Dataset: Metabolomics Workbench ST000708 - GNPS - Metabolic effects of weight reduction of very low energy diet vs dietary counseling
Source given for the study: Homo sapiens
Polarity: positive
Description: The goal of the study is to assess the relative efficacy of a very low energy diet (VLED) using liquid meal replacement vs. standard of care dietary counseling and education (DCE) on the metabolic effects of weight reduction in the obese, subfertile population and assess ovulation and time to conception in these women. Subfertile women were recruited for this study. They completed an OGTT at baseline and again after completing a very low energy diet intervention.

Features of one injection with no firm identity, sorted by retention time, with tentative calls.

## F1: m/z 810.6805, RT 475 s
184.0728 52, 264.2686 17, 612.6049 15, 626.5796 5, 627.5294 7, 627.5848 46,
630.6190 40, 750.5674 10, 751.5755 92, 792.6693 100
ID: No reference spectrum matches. No confident formula. Precursor loses H2O to 792.6693, C6H12O6 to 630.6190.

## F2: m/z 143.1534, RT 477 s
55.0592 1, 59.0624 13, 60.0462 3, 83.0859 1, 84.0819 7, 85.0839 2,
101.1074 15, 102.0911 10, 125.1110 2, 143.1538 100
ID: Likely formula C8H18N2 ([M+H]+, ion C8H19N2+).

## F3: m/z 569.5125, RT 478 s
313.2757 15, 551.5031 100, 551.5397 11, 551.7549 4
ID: Best ion formula, uncertain: C35H69O5+.
Peaks:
- 551.5031 = C35H67O4+ (H2O lost)

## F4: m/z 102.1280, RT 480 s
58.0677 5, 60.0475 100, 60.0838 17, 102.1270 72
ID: Best ion formula, uncertain: C6H16N+. Some main peaks are unassigned, so the spectrum may be mixed.

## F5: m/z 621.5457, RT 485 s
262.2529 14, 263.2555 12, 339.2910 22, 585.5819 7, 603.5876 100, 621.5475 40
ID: Best ion formula, uncertain: C39H73O5+. Some main peaks are unassigned, so the spectrum may be mixed.

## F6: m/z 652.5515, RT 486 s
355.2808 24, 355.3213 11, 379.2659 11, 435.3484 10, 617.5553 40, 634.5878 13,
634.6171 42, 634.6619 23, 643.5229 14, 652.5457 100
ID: Best ion formula, uncertain: C39H74NO6+.

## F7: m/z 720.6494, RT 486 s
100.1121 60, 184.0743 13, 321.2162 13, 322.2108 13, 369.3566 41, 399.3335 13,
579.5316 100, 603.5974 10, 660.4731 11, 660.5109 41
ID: Best ion formula, uncertain: C45H86NO5+.
Peaks:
- 579.5316 = C37H71O4+ (C8H15NO lost)
- 184.0743 = C12H10NO+

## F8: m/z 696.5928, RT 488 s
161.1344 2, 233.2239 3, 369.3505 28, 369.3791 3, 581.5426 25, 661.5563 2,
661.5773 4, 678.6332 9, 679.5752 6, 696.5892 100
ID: Best ion formula, uncertain: C45H78NO4+.

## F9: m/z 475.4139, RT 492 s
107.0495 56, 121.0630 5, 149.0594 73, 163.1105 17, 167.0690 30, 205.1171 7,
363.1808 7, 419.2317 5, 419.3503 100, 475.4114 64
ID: Tentatively octadecyl 3-(3-tert-butyl-4-hydroxyphenyl)propanoate, CCCCCCCCCCCCCCCCCCOC(=O)CCc1ccc(O)c(C(C)(C)C)c1 or a related isomer (C31H54O3, [M+H]+). Class: Fatty Acyls.
Chance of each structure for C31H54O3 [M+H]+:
- octadecyl 3-(3-tert-butyl-4-hydroxyphenyl)propanoate, CCCCCCCCCCCCCCCCCCOC(=O)CCc1ccc(O)c(C(C)(C)C)c1: 0.58
- tetradecyl 3-(3,5-ditert-butyl-4-hydroxyphenyl)propanoate, CCCCCCCCCCCCCCOC(=O)CCc1cc(C(C)(C)C)c(O)c(C(C)(C)C)c1: 0.06
- octadecan-2-yl 3-(3-tert-butyl-4-hydroxyphenyl)propanoate, CCCCCCCCCCCCCCCCC(C)OC(=O)CCc1ccc(O)c(C(C)(C)C)c1: 0.04
- octadecyl 3-(2-tert-butyl-4-hydroxyphenyl)propanoate, CCCCCCCCCCCCCCCCCCOC(=O)CCc1ccc(O)cc1C(C)(C)C: 0.04
- something else: 0.28
Peaks:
- 475.4114 = C31H55O3+ precursor
- 419.3503 = C27H47O3+ (C4H8 lost)
- 167.0690 = C9H11O3+
- 163.1105 = C11H15O+
- 149.0594 = C9H9O2+
- 107.0495 = C7H7O+

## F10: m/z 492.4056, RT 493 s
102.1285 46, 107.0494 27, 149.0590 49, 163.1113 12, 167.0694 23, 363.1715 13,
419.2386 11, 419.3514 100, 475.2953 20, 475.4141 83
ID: Best ion formula, uncertain: C30H54NO4+. The call may need more than this one scan.
Peaks:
- 419.3514 = C27H47O3+ (C3H7NO lost)
- 167.0694 = C9H11O3+
- 163.1113 = C11H15O+
- 149.0590 = C9H9O2+
- 107.0494 = C7H7O+

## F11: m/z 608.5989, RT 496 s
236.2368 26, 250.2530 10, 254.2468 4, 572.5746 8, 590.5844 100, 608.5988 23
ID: A weak lead: Cer 39:1;O2, C39H77NO3, [M+H]+.
Peaks:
- 608.5988 = C39H78NO3+ precursor
- 590.5844 = C39H76NO2+ (H2O lost)
- 572.5746 = C39H74NO+ (2 H2O lost)
- 254.2468 = C16H32NO+
- 250.2530 = C17H32N+
- 236.2368 = C16H30N+

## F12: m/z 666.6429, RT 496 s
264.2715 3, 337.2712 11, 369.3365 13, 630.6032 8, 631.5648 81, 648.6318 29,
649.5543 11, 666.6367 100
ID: Composition C42H84NO4+; not identified further. This scan alone may not settle the call.

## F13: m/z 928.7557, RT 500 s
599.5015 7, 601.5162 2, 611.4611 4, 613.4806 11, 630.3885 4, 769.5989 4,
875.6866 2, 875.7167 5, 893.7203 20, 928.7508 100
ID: Best ion formula, uncertain: C57H102NO8+.
Peaks:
- 928.7508 = C57H102NO8+ precursor
- 893.7203 = C57H97O7+ (H2O + NH3 lost)
- 875.7167 = C57H95O6+ (2 H2O + NH3 lost)
- 769.5989 = C48H81O7+ (C9H21NO lost)
- 613.4806 = C39H65O5+
- 601.5162 = C39H69O4+
- 599.5015 = C39H67O4+

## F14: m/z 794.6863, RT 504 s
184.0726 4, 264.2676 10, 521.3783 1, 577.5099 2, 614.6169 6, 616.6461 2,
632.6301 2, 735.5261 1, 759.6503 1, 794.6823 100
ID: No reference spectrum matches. No confident formula. Precursor loses H2O + NH3 to 759.6503, C6H10O5 to 632.6301.

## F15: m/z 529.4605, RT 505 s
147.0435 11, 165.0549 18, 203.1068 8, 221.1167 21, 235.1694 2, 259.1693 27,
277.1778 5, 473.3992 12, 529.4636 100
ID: Tentatively CCCCCCCCCCCCCCCCCCOC(=O)C=Cc1cc(C(C)(C)C)c(O)c(C(C)(C)C)c1 or a related isomer (C35H60O3, [M+H]+).
Chance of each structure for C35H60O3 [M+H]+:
- CCCCCCCCCCCCCCCCCCOC(=O)C=Cc1cc(C(C)(C)C)c(O)c(C(C)(C)C)c1: 0.67
- something else: 0.33
Peaks:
- 529.4636 = C35H61O3+ precursor
- 473.3992 = C31H53O3+ (C4H8 lost)
- 277.1778 = C17H25O3+
- 259.1693 = C17H23O2+
- 235.1694 = C15H23O2+
- 221.1167 = C13H17O3+
- 203.1068 = C13H15O2+
- 165.0549 = C9H9O3+
- 147.0435 = C9H7O2+

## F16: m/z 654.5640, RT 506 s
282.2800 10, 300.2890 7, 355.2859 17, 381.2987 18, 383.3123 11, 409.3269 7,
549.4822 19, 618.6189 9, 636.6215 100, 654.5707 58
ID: Best ion formula, uncertain: C39H76NO6+.

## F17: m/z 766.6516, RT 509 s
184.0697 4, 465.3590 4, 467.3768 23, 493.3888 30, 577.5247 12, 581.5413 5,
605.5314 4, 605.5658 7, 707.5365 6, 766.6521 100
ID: Best ion formula, uncertain: C46H88NO7+.
Peaks:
- 766.6521 = C46H88NO7+ precursor
- 605.5658 = C43H73O+ (C3H15NO6 lost)
- 605.5314 = C35H73O7+ (C11H15N lost)
- 493.3888 = C30H53O5+
- 465.3590 = C28H49O5+

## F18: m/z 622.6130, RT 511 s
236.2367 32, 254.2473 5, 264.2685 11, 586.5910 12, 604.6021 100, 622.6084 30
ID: A weak lead: Cer 40:1;O2, C40H79NO3, [M+H]+.
Peaks:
- 622.6084 = C40H80NO3+ precursor
- 604.6021 = C40H78NO2+ (H2O lost)
- 586.5910 = C40H76NO+ (2 H2O lost)
- 264.2685 = C18H34N+
- 254.2473 = C16H32NO+
- 236.2367 = C16H30N+

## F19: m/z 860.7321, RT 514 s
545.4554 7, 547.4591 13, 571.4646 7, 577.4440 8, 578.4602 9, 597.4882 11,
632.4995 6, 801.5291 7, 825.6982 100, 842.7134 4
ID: Likely formula C53H94O7 ([M+NH4]+, ion C53H98NO7+). Class: Glycerolipids. This scan alone may not settle the call.
Peaks:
- 825.6982 = C53H93O6+ (H2O + NH3 lost)
- 577.4440 = C35H61O6+
- 545.4554 = C35H61O4+

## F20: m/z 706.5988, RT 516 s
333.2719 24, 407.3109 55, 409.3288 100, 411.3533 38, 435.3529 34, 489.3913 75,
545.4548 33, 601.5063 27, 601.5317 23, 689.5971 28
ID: Best ion formula, uncertain: C43H80NO6+. Class: Glycerolipids.
Peaks:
- 689.5971 = C43H79NO5+•
- 601.5063 = C38H67NO4+•
- 545.4548 = C35H61O4+ (C8H19NO2 lost)
- 489.3913 = C31H53O4+
- 409.3288 = C25H45O4+

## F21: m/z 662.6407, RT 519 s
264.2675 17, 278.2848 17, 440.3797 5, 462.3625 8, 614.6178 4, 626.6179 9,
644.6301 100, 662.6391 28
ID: Likely formula C43H83NO3 ([M+H]+, ion C43H84NO3+). Class: Sphingolipids. This scan alone may not settle the call.
Peaks:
- 662.6391 = C43H84NO3+ precursor
- 644.6301 = C43H82NO2+ (H2O lost)
- 626.6179 = C43H80NO+ (2 H2O lost)
- 278.2848 = C19H36N+
- 264.2675 = C18H34N+

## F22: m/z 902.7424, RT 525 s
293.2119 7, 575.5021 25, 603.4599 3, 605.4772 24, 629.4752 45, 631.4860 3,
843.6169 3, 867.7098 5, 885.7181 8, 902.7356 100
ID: Best ion formula, uncertain: C55H100NO8+.
Peaks:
- 902.7356 = C55H100NO8+ precursor
- 885.7181 = C55H97O8+ (NH3 lost)
- 867.7098 = C55H95O7+ (H2O + NH3 lost)
- 629.4752 = C39H65O6+
- 605.4772 = C37H65O6+
- 603.4599 = C37H63O6+
- 575.5021 = C37H67O4+
- 293.2119 = C18H29O3+

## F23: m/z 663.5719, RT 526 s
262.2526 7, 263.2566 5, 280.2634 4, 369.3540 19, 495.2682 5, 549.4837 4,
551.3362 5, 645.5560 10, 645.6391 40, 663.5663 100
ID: Composition C45H75O3+; not identified further. This scan alone may not settle the call.

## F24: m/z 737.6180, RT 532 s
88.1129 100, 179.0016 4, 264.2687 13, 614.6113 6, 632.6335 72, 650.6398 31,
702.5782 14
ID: Best ion formula, uncertain: C47H81N2O4+. Another ion of the same compound would help confirm this.
Peaks:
- 702.5782 = C47H76NO3+ (H2O + NH3 lost)
- 264.2687 = C18H34N+
- 88.1129 = C5H14N+

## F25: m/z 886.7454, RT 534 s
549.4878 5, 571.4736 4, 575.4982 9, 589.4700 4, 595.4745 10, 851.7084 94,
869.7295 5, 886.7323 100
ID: Best ion formula, uncertain: C55H100NO7+.
Peaks:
- 851.7084 = C55H95O6+ (H2O + NH3 lost)
- 575.4982 = C37H67O4+
- 571.4736 = C37H63O4+
- 549.4878 = C35H65O4+

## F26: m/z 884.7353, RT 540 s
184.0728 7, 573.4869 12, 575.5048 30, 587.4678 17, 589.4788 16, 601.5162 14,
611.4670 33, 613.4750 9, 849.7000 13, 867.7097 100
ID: Likely formula C55H94O7 ([M+NH4]+, ion C55H98NO7+). Class: Glycerolipids.
Peaks:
- 867.7097 = C55H95O7+ (NH3 lost)
- 849.7000 = C55H93O6+ (H2O + NH3 lost)
- 611.4670 = C39H63O5+
- 601.5162 = C39H69O4+
- 589.4788 = C37H65O5+
- 587.4678 = C37H63O5+
- 575.5048 = C37H67O4+
- 573.4869 = C37H65O4+

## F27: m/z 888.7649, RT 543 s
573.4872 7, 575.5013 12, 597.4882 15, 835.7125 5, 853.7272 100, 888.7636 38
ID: Likely formula C55H98O7 ([M+NH4]+, ion C55H102NO7+). Class: Glycerolipids.
Peaks:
- 888.7636 = C55H102NO7+ precursor
- 853.7272 = C55H97O6+ (H2O + NH3 lost)
- 835.7125 = C55H95O5+ (2 H2O + NH3 lost)
- 575.5013 = C37H67O4+
- 573.4872 = C37H65O4+

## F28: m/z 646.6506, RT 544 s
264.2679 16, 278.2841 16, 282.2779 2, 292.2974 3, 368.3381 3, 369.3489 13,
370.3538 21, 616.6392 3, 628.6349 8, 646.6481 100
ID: Composition C43H84NO2+; not identified further. Class: Sphingolipids.
Peaks:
- 646.6481 = C43H84NO2+ precursor
- 628.6349 = C43H82NO+ (H2O lost)
- 616.6392 = C42H82NO+ (CH2O lost)
- 292.2974 = C20H38N+
- 282.2779 = C18H36NO+
- 278.2841 = C19H36N+
- 264.2679 = C18H34N+

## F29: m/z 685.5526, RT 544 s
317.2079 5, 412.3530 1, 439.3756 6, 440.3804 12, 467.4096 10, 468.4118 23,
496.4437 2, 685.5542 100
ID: Composition C45H74NaO3+; not identified further. Another ion of the same compound would help confirm this.

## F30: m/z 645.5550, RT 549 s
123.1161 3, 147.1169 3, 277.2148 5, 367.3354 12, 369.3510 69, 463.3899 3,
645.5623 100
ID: A weak lead: CE 18:4, C45H72O2, [M+H]+.
Peaks:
- 645.5623 = C45H73O2+ precursor
- 463.3899 = C33H51O+ (C12H22O lost)
- 369.3510 = C27H45+
- 367.3354 = C27H43+
- 277.2148 = C18H29O2+
- 147.1169 = C11H15+
- 123.1161 = C9H15+

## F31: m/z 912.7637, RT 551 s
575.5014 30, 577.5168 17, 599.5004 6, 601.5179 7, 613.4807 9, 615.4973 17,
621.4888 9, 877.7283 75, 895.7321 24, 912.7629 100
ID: Best ion formula, uncertain: C57H102NO7+.
Peaks:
- 912.7629 = C57H102NO7+ precursor
- 895.7321 = C57H99O7+ (NH3 lost)
- 877.7283 = C57H97O6+ (H2O + NH3 lost)
- 615.4973 = C39H67O5+
- 613.4807 = C39H65O5+
- 601.5179 = C39H69O4+
- 599.5004 = C39H67O4+
- 577.5168 = C37H69O4+
- 575.5014 = C37H67O4+

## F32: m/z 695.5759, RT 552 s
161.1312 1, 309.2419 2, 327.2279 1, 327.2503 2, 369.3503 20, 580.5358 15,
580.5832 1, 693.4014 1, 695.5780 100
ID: Likely the lipid CE 20:4 (C47H76O2, [M+Na]+). This scan alone may not settle the call.
Peaks:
- 695.5780 = C47H76NaO2+ precursor
- 327.2279 = C20H32NaO2+
- 161.1312 = C12H17+

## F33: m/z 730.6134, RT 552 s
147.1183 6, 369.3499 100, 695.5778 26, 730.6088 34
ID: Likely the lipid CE 22:6;O (C49H76O3, [M+NH4]+). This scan alone may not settle the call.
Peaks:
- 730.6088 = C49H80NO3+ precursor
- 695.5778 = C49H75O2+ (H2O + NH3 lost)
- 369.3499 = C27H45+

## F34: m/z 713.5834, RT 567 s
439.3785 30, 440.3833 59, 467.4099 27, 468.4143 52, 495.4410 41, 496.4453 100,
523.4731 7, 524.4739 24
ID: Composition C47H78NaO3+; not identified further. Another ion of the same compound would help confirm this. Some main peaks are unassigned, so the spectrum may be mixed.
